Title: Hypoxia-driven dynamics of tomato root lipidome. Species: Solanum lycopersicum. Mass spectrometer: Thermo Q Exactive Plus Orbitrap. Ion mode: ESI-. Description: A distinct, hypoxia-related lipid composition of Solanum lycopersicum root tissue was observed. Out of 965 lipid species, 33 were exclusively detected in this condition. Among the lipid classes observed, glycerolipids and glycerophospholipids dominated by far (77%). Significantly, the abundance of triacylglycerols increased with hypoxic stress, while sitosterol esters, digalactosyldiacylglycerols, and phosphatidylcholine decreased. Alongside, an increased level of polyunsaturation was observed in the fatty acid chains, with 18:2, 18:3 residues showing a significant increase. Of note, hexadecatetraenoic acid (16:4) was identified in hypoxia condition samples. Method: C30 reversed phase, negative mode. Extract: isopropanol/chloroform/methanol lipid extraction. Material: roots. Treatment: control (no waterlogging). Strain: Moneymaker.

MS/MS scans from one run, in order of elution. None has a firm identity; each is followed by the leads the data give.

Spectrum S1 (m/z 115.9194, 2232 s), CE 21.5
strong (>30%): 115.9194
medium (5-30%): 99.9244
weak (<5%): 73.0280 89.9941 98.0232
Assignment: Likely inorganic or metal-containing ion.

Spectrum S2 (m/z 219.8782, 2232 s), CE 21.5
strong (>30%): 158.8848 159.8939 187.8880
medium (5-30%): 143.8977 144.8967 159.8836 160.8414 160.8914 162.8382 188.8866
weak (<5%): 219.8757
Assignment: Likely inorganic or metal-containing ion.

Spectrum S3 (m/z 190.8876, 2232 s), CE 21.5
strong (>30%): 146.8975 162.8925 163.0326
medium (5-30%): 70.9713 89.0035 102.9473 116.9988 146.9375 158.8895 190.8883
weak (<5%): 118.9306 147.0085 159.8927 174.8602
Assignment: Likely inorganic or metal-containing ion.

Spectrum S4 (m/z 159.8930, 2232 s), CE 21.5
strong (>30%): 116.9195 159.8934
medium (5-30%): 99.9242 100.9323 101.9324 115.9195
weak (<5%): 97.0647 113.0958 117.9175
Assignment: Likely inorganic or metal-containing ion. The spectrum may be mixed.

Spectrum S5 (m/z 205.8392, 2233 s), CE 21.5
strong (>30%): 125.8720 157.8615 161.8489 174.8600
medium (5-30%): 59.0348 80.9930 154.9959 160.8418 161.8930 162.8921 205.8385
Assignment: Likely inorganic or metal-containing ion.

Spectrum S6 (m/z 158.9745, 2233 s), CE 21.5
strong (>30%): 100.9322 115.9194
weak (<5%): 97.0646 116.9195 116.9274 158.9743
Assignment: Likely inorganic or metal-containing ion.

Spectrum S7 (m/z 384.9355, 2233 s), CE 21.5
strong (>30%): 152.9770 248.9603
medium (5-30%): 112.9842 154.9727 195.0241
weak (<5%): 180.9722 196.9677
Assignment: Likely inorganic or metal-containing ion.

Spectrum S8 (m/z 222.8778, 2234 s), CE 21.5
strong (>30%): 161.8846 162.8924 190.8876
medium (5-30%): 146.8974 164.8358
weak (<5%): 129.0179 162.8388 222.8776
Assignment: Likely inorganic or metal-containing ion.

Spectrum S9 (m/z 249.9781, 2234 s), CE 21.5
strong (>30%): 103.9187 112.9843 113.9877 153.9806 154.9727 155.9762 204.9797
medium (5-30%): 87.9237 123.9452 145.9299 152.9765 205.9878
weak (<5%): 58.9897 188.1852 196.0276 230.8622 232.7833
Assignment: Likely inorganic or metal-containing ion. The spectrum may be mixed.

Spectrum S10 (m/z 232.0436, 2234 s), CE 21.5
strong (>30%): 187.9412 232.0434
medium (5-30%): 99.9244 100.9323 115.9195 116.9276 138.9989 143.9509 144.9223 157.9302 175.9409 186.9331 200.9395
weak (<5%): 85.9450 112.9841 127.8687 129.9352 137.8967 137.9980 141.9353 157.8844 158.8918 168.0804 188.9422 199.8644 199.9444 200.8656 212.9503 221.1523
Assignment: Likely inorganic or metal-containing ion. The spectrum may be mixed.

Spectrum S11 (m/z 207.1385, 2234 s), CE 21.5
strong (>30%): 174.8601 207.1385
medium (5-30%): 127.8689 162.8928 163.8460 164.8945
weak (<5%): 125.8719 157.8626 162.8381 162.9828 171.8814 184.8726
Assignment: Likely inorganic or metal-containing ion. The spectrum may be mixed.

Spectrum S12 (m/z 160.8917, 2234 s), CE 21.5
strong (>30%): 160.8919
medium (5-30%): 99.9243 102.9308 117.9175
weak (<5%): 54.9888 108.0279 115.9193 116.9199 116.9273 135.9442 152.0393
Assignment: Likely inorganic or metal-containing ion. The spectrum may be mixed.

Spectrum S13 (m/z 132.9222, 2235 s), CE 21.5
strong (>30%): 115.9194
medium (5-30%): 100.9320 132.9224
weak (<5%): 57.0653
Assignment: Likely inorganic or metal-containing ion.

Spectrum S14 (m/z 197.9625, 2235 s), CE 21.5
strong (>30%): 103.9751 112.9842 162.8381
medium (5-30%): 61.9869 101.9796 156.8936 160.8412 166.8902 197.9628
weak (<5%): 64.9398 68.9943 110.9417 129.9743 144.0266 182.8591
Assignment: Likely inorganic or metal-containing ion. The spectrum may be mixed.

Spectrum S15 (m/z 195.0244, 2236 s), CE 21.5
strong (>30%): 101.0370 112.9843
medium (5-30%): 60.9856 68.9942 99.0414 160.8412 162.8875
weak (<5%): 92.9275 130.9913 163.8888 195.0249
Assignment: Likely inorganic or metal-containing ion.

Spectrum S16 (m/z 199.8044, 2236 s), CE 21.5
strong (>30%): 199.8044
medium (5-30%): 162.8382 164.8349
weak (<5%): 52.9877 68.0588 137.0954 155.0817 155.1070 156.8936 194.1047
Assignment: Likely inorganic or metal-containing ion.
